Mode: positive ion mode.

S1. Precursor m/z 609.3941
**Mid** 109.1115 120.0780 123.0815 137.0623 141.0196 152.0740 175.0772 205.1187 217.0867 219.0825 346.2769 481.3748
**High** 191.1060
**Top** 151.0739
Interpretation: Best ion formula, uncertain: C34H57O9+. This scan alone may not settle the call. tR 442 s.
Peak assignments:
  219.0825 = C16H11O+
  217.0867 = C13H13O3+
  191.1060 = C12H15O2+
  175.0772 = C11H11O2+
  151.0739 = C9H11O2+
  141.0196 = C6H5O4+
  123.0815 = C8H11O+

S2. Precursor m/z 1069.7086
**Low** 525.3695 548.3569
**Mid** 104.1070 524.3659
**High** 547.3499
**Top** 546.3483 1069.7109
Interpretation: Best ion formula, uncertain: C52H108N2NaO14P2+. Another ion of the same compound would help confirm this. tR 443 s.

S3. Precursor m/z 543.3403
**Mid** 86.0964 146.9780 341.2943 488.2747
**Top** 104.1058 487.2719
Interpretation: A weak lead: LPS 18:0, C24H48NO9P, [M+NH4]+. Another ion of the same compound would help confirm this. tR 444 s.
Peak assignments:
  487.2719 = C20H44N2O9P+ loss of C4H8
  104.1058 = C5H14NO+
  86.0964 = C5H12N+

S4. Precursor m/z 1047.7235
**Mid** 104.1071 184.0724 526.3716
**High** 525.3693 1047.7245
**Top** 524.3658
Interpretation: The ion is C52H109N2O14P2+. Some main peaks are unassigned, so the spectrum may be mixed. tR 445 s.

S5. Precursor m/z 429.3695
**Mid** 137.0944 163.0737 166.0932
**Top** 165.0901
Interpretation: Likely formula C29H48O2 ([M+H]+, ion C29H49O2+). Class: Prenol lipids. tR 449 s.
Peak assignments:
  165.0901 = C10H13O2+
  163.0737 = C10H11O2+
  137.0944 = C9H13O+
Structure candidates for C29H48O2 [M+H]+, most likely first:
  Cc1c(C)c2c(c(C)c1O)CCC(C)(C=CCC(C)CCCC(C)CCCC(C)C)O2: 19%
  Cc1c(C)c2c(c(C)c1O)CCC(C)(CCCC(C)CCCC(C)CCC1CC1C)O2: 5%
  C=C(C)C(CCC(C)CCCC(C)C)CCC1(C)CCc2c(C)c(O)c(C)c(C)c2O1: 4%
  CCCCCCCCCCCCCC=CCC1(C)CCc2c(C)c(O)c(C)c(C)c2O1: 3%
  other: 69%

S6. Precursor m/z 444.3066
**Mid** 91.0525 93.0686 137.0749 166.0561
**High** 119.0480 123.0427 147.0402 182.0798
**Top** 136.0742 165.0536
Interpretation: A weak lead: FA 18:2 amide of tyrosine, C27H41NO4, [M+H]+. tR 451 s.
Peak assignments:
  182.0798 = C9H12NO3+
  165.0536 = C9H9O3+
  136.0742 = C8H10NO+
  123.0427 = C7H7O2+
  119.0480 = C8H7O+
  93.0686 = C7H9+
  91.0525 = C7H7+

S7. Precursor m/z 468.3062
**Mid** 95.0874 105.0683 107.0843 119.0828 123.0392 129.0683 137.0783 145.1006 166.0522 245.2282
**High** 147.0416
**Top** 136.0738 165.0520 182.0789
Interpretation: A weak lead: FA 20:4 amide of tyrosine, C29H41NO4, [M+H]+. This scan alone may not settle the call. tR 452 s.
Peak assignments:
  245.2282 = C18H29+
  182.0789 = C9H12NO3+
  145.1006 = C11H13+
  136.0738 = C8H10NO+
  129.0683 = C10H9+
  107.0843 = C8H11+
  105.0683 = C8H9+

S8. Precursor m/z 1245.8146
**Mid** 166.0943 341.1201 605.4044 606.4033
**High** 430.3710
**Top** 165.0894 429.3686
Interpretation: Best ion formula, uncertain: C70H117O18+. tR 452 s.
Peak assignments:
  429.3686 = C29H49O2+
  165.0894 = C10H13O2+

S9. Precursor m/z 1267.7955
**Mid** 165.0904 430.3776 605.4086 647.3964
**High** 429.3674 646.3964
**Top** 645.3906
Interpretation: Best ion formula, uncertain: C70H116NaO18+. Some main peaks are unassigned, so the spectrum may be mixed. tR 452 s.

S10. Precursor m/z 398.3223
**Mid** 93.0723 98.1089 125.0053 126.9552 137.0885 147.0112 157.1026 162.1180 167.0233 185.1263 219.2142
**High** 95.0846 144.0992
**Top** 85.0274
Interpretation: Best ion formula, uncertain: C23H44NO4+. tR 456 s.
Peak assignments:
  157.1026 = C12H13+
  95.0846 = C7H11+
  85.0274 = C4H5O2+

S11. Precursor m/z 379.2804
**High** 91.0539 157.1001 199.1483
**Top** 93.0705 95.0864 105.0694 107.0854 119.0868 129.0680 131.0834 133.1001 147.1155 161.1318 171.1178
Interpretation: A weak lead: MG 20:4, C23H38O4, [M+H]+. This scan alone may not settle the call. tR 463 s.
Peak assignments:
  199.1483 = C15H19+
  171.1178 = C13H15+
  161.1318 = C12H17+
  157.1001 = C12H13+
  147.1155 = C11H15+
  133.1001 = C10H13+
  129.0680 = C10H9+
  119.0868 = C9H11+
  107.0854 = C8H11+
  105.0694 = C8H9+
  95.0864 = C7H11+
  93.0705 = C7H9+
  91.0539 = C7H7+

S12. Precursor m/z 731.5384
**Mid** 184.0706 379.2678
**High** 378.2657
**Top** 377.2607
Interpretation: The ion is C42H76NaO8+. Some main peaks are unassigned, so the spectrum may be mixed. tR 465 s.

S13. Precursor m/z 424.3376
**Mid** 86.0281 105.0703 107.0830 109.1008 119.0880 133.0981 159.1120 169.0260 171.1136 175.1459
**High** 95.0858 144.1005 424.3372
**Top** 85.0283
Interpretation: The ion is C25H46NO4+. This scan alone may not settle the call. tR 474 s.
Peak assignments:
  424.3372 = C25H46NO4+ precursor
  175.1459 = C13H19+
  144.1005 = C7H14NO2+
  109.1008 = C8H13+
  105.0703 = C8H9+
  95.0858 = C7H11+
  85.0283 = C4H5O2+

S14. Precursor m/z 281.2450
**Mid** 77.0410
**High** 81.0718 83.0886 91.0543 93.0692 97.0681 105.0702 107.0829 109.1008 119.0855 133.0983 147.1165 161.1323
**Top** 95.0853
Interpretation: A weak lead: FA 18:2, C18H32O2, [M+H]+. tR 499 s.
Peak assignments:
  147.1165 = C11H15+
  119.0855 = C9H11+
  109.1008 = C8H13+
  105.0702 = C8H9+
  95.0853 = C7H11+
  93.0692 = C7H9+
  91.0543 = C7H7+

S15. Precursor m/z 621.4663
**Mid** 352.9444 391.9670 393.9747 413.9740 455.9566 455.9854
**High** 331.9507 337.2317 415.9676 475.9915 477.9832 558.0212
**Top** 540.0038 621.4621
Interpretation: Best ion formula, uncertain: C35H66NaO7+. This scan alone may not settle the call. Some main peaks are unassigned, so the spectrum may be mixed. tR 504 s.

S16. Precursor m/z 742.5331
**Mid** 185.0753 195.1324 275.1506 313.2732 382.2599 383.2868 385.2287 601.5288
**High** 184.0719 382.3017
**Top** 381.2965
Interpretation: Best ion formula, uncertain: C41H77NO8P+. tR 534 s.
Peak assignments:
  601.5288 = C36H74O4P+
  382.2599 = C21H36NO5+
  381.2965 = C23H41O4+
  313.2732 = C19H37O3+
  184.0719 = C5H15NO4P+

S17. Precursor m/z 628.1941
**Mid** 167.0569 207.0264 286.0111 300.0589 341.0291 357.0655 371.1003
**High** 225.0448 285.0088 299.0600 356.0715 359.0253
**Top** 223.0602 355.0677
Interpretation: Reads as siloxane background ion. tR 553 s.

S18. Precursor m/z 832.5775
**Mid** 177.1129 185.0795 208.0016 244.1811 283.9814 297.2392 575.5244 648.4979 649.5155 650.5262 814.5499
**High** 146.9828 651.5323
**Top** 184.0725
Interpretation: A weak lead: PC 40:7, C48H82NO8P, [M+H]+. tR 553 s.
Peak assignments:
  297.2392 = C18H33O3+
  185.0795 = C9H13O4+
  184.0725 = C5H15NO4P+
  146.9828 = C4H4O4P+

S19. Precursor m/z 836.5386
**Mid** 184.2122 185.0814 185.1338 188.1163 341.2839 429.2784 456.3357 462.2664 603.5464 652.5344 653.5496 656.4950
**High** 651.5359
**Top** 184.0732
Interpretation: Probably PS 40:6, C46H78NO10P, as [M+H]+. tR 567 s.
Peak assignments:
  653.5496 = C43H73O4+
  341.2839 = C24H37O+
  185.1338 = C14H17+
  185.0814 = C9H13O4+
  184.0732 = C5H15NO4P+

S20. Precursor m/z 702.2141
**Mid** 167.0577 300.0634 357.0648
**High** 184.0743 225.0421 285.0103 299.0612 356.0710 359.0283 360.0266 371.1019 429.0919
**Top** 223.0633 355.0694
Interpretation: Reads as siloxane background ion. tR 585 s.

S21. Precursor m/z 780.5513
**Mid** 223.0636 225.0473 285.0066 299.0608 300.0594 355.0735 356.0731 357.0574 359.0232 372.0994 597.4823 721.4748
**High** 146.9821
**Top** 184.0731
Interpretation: Likely formula C44H78NO8P ([M+H]+, ion C44H79NO8P+). tR 613 s.
Peak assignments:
  721.4748 = C41H70O8P+ loss of C3H9N
  184.0731 = C5H15NO4P+
  146.9821 = C4H4O4P+

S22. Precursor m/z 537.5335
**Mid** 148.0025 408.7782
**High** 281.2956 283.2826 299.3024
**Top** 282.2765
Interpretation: [M+H]+ of C34H68N2O2; a weak lead is N-[2-(hexadecanoylamino)ethyl]hexadecanamide, CCCCCCCCCCCCCCCC(=O)NCCNC(=O)CCCCCCCCCCCCCCC or something close to it. Class: Fatty Acyls. tR 613 s.
Peak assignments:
  299.3024 = C18H39N2O+
  282.2765 = C18H36NO+
  281.2956 = C18H37N2+
Structure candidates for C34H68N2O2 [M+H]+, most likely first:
  N-[2-(hexadecanoylamino)ethyl]hexadecanamide, CCCCCCCCCCCCCCCC(=O)NCCNC(=O)CCCCCCCCCCCCCCC: 66%
  other: 34%

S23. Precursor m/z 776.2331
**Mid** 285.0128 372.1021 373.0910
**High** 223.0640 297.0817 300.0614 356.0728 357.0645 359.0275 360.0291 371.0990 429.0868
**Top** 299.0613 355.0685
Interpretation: Reads as siloxane background ion. tR 614 s.

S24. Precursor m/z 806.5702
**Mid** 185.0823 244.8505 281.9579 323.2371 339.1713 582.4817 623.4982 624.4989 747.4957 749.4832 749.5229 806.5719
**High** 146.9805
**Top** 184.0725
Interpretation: Likely formula C46H80NO8P ([M+H]+, ion C46H81NO8P+). Class: Glycerophospholipids. tR 631 s.
Peak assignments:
  806.5719 = C46H81NO8P+ precursor
  747.4957 = C43H72O8P+ loss of C3H9N
  185.0823 = C9H13O4+
  184.0725 = C5H15NO4P+

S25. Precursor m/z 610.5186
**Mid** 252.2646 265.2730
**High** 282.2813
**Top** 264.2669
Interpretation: Probably Cer 40:7;O2, C40H67NO3, as [M+H]+. tR 636 s.
Peak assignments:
  282.2813 = C18H36NO+
  264.2669 = C18H34N+

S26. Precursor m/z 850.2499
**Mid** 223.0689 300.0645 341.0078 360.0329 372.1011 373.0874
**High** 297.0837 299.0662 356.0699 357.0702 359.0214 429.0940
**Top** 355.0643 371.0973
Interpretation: Reads as siloxane background ion. tR 645 s.

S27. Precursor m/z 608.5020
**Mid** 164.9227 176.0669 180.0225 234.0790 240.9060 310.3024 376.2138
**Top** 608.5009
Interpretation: The ion is C38H67NNaO3+. Another ion of the same compound would help confirm this. tR 650 s.

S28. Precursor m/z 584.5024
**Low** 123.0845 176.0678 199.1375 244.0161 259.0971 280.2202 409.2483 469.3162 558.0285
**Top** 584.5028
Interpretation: The ion is C36H67NNaO3+. Another ion of the same compound would help confirm this. tR 664 s.

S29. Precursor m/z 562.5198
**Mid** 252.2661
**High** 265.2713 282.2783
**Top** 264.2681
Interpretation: A weak lead: Cer 36:3;O2, C36H67NO3, [M+H]+. tR 666 s.
Peak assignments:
  282.2783 = C18H36NO+
  264.2681 = C18H34N+
  252.2661 = C17H34N+

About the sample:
Species: Mus musculus
Acquired on: maXis
Health: healthy
Background: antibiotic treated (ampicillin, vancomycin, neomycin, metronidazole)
Treatment: gavage of Glycocholic acid
Method: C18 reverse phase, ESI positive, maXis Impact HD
Material: ileum
Extract: methanol-water (7:3)
Project: Antibiotic Mice All Tissue
